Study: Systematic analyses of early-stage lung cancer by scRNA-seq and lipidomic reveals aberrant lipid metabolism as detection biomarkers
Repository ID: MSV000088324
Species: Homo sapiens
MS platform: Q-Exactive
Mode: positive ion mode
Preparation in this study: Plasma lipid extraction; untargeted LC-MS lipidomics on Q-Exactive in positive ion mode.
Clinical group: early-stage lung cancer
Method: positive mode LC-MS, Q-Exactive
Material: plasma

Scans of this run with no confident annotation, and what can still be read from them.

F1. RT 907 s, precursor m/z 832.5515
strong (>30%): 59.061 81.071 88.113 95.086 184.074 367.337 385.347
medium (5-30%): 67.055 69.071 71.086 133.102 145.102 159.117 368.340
Small ions: 159.117 C12H15+, 145.102 C11H13+, 133.102 C10H13+, 95.086 C7H11+, 88.113 C5H14N+, 81.071 C6H9+, 71.086 C5H11+, 69.071 C5H9+, 67.055 C5H7+, 59.061 C2H7N2+. No confident formula. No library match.

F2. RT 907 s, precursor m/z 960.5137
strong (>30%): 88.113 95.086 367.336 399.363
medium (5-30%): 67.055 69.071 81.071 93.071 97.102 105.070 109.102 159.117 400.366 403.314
Small ions: 109.102 C8H13+, 105.070 C8H9+, 97.102 C7H13+, 95.086 C7H11+, 93.071 C7H9+, 88.113 C5H14N+, 81.071 C6H9+, 69.071 C5H9+, 67.055 C5H7+. No confident formula. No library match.

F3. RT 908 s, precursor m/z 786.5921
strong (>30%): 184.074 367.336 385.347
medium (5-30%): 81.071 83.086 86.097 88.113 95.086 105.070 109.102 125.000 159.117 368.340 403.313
Small ions: 159.117 C12H15+, 109.102 C8H13+, 105.070 C8H9+, 95.086 C7H11+, 88.113 C5H14N+, 86.097 C5H12N+, 83.086 C6H11+, 81.071 C6H9+. No confident formula. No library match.

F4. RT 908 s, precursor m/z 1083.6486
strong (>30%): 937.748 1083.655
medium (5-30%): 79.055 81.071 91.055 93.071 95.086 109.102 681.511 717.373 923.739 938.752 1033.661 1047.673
Precursor loses HCl to 1047.673. Small ions: 109.102 C8H13+, 95.086 C7H11+, 93.071 C7H9+, 91.055 C7H7+, 81.071 C6H9+, 79.055 C6H7+. No confident formula. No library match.

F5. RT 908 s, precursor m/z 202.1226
strong (>30%): 174.092 [C11H12NO+] 202.123 [precursor]
weak (<5%): 102.092 145.089 173.084 175.095
[M+H]+ of C13H15NO; best candidate, uncertain: 6-ethoxy-2,4-dimethylquinoline, CCOc1ccc2nc(C)cc(C)c2c1.
Chance of each structure for C13H15NO [M+H]+: 6-ethoxy-2,4-dimethylquinoline, CCOc1ccc2nc(C)cc(C)c2c1 (66%); other (34%)

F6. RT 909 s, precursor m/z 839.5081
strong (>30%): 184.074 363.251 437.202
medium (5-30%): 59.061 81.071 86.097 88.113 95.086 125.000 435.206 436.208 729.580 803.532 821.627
Precursor loses HCl to 803.532. Small ions: 95.086 C7H11+, 88.113 C5H14N+, 86.097 C5H12N+, 81.071 C6H9+, 59.061 C2H7N2+. No confident formula. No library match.

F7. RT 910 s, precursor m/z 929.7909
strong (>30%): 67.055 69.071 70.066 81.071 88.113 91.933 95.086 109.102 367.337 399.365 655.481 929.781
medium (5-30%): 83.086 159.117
Small ions: 159.117 C12H15+, 109.102 C8H13+, 95.086 C7H11+, 88.113 C5H14N+, 83.086 C6H11+, 81.071 C6H9+, 70.066 C4H8N+, 69.071 C5H9+, 67.055 C5H7+. No confident formula. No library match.

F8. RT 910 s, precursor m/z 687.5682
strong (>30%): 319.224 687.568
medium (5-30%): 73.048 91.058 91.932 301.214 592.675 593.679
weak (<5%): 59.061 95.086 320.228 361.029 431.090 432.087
Probably CE 18:2;O, C45H76O3, as [M+Na]+.

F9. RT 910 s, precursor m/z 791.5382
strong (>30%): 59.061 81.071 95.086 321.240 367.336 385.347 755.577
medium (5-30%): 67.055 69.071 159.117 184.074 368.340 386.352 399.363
Small ions: 95.086 C7H11+, 81.071 C6H9+, 69.071 C5H9+, 67.055 C5H7+, 59.061 C2H7N2+. No confident formula. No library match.

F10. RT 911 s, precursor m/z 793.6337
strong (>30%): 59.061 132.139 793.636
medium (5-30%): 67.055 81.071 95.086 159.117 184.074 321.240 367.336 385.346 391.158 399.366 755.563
Best ion formula, uncertain: C49H86NaO6+. Another ion of the same compound would help confirm this.

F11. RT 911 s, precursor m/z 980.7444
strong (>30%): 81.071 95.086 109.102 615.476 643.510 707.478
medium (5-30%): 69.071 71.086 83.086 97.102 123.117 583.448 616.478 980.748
Small ions: 123.117 C9H15+, 109.102 C8H13+, 97.102 C7H13+, 95.086 C7H11+, 83.086 C6H11+, 81.071 C6H9+, 71.086 C5H11+, 69.071 C5H9+. No confident formula. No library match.

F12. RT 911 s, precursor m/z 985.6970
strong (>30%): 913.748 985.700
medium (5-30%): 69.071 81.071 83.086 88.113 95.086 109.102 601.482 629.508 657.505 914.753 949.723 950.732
Precursor loses HCl to 949.723. Small ions: 109.102 C8H13+, 95.086 C7H11+, 88.113 C5H14N+, 83.086 C6H11+, 81.071 C6H9+, 69.071 C5H9+. No confident formula. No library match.

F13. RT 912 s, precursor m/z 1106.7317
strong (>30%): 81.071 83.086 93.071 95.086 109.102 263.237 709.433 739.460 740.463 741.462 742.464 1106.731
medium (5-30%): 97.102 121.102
Small ions: 121.102 C9H13+, 109.102 C8H13+, 97.102 C7H13+, 95.086 C7H11+, 93.071 C7H9+, 83.086 C6H11+, 81.071 C6H9+. No confident formula. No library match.

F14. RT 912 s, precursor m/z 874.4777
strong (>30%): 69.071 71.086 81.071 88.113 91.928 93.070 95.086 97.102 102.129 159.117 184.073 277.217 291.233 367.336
Small ions: 102.129 C6H16N+, 97.102 C7H13+, 95.086 C7H11+, 93.070 C7H9+, 88.113 C5H14N+, 81.071 C6H9+, 71.086 C5H11+, 69.071 C5H9+. No confident formula. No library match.

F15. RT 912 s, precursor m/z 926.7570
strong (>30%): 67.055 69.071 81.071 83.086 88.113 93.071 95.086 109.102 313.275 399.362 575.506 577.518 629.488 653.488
Small ions: 109.102 C8H13+, 95.086 C7H11+, 93.071 C7H9+, 88.113 C5H14N+, 83.086 C6H11+, 81.071 C6H9+, 69.071 C5H9+, 67.055 C5H7+. No confident formula. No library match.

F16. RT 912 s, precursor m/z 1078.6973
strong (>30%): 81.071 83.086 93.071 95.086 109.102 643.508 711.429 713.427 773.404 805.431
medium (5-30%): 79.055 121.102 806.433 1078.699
Small ions: 121.102 C9H13+, 109.102 C8H13+, 95.086 C7H11+, 93.071 C7H9+, 83.086 C6H11+, 81.071 C6H9+, 79.055 C6H7+. No confident formula. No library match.

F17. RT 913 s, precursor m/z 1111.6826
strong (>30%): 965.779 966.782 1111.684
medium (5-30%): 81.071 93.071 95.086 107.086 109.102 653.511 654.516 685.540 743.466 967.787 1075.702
Small ions: 109.102 C8H13+, 107.086 C8H11+, 95.086 C7H11+, 93.071 C7H9+, 81.071 C6H9+. No confident formula. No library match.

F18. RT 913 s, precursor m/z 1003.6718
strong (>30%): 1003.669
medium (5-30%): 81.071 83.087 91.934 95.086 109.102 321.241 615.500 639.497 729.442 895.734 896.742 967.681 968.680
Small ions: 109.102 C8H13+, 95.086 C7H11+, 83.087 C6H11+, 81.071 C6H9+. No confident formula. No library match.

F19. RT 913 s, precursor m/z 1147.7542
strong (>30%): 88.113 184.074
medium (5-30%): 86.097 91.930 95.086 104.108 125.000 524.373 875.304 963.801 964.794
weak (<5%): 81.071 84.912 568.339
Small ions: 104.108 C5H14NO+, 95.086 C7H11+, 88.113 C5H14N+, 86.097 C5H12N+. No confident formula. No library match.

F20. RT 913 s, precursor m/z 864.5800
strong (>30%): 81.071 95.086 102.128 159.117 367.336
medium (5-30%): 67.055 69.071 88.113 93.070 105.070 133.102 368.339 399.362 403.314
Small ions: 159.117 C12H15+, 133.102 C10H13+, 105.070 C8H9+, 102.128 C6H16N+, 95.086 C7H11+, 93.070 C7H9+, 88.113 C5H14N+, 81.071 C6H9+, 69.071 C5H9+, 67.055 C5H7+. No confident formula. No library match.

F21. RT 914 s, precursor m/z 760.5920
strong (>30%): 184.074 [C5H15NO4P+]
medium (5-30%): 86.097 [C5H12N+] 88.113 [C5H14N+] 125.000 [C2H6O4P+] 185.077 760.584 [precursor]
weak (<5%): 59.061 60.082 91.058 299.063
Ion C42H83NO8P+, likely [M+H]+ of C42H82NO8P; structure open. Class: Glycerophospholipids.

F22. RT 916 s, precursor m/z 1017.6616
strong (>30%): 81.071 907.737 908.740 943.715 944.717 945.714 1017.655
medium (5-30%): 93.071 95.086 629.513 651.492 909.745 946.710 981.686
Precursor loses HCl to 981.686. Small ions: 95.086 C7H11+, 93.071 C7H9+, 81.071 C6H9+. No confident formula. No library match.

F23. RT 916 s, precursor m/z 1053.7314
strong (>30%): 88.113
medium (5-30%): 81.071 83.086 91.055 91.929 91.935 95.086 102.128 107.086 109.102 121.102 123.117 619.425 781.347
Small ions: 123.117 C9H15+, 121.102 C9H13+, 109.102 C8H13+, 107.086 C8H11+, 102.128 C6H16N+, 95.086 C7H11+, 91.055 C7H7+, 88.113 C5H14N+, 83.086 C6H11+, 81.071 C6H9+. No confident formula. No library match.

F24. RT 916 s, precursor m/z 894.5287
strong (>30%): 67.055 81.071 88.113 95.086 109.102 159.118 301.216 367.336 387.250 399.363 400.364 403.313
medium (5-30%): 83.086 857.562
Small ions: 159.118 C12H15+, 109.102 C8H13+, 95.086 C7H11+, 88.113 C5H14N+, 83.086 C6H11+, 81.071 C6H9+, 67.055 C5H7+. No confident formula. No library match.

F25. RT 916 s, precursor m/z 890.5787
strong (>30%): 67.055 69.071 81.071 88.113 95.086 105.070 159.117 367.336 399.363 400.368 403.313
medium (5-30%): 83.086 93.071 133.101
Small ions: 133.101 C10H13+, 105.070 C8H9+, 95.086 C7H11+, 93.071 C7H9+, 88.113 C5H14N+, 83.086 C6H11+, 81.071 C6H9+, 69.071 C5H9+, 67.055 C5H7+. No confident formula. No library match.

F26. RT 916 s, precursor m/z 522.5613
strong (>30%): 522.562 [precursor]
medium (5-30%): 270.279 [C17H36NO+]
weak (<5%): 57.071 [C4H9+] 58.060 58.063 59.061 71.086 [C5H11+] 88.113 [C5H14N+] 102.092 [C5H12NO+] 116.107 [C6H14NO+] 184.074 256.301 [C17H38N+] 271.282 284.331 [C19H42N+]
Ion C35H72NO+, likely [M+H]+ of C35H71NO; structure open.
Chance of each structure for C35H71NO [M+H]+: CCCCCCCCCCCCCCCCCCN(C)C(=O)CCCCCCCCCCCCCCC (in silico) (18%); N-octadecylheptadecanamide, CCCCCCCCCCCCCCCCCCNC(=O)CCCCCCCCCCCCCCCC (3%); other (79%)

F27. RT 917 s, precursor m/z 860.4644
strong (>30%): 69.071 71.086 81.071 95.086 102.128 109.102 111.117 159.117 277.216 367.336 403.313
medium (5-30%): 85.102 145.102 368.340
Small ions: 159.117 C12H15+, 145.102 C11H13+, 111.117 C8H15+, 109.102 C8H13+, 102.128 C6H16N+, 95.086 C7H11+, 85.102 C6H13+, 81.071 C6H9+, 71.086 C5H11+, 69.071 C5H9+. No confident formula. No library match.

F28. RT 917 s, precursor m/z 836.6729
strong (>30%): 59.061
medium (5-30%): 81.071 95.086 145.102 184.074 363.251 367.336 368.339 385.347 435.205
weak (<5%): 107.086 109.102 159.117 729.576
Small ions: 145.102 C11H13+, 95.086 C7H11+, 81.071 C6H9+, 59.061 C2H7N2+. No confident formula. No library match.

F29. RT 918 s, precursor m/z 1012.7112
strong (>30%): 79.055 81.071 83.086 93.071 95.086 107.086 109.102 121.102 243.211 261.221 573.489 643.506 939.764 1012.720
Small ions: 121.102 C9H13+, 109.102 C8H13+, 107.086 C8H11+, 95.086 C7H11+, 93.071 C7H9+, 83.086 C6H11+, 81.071 C6H9+, 79.055 C6H7+. No confident formula. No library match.
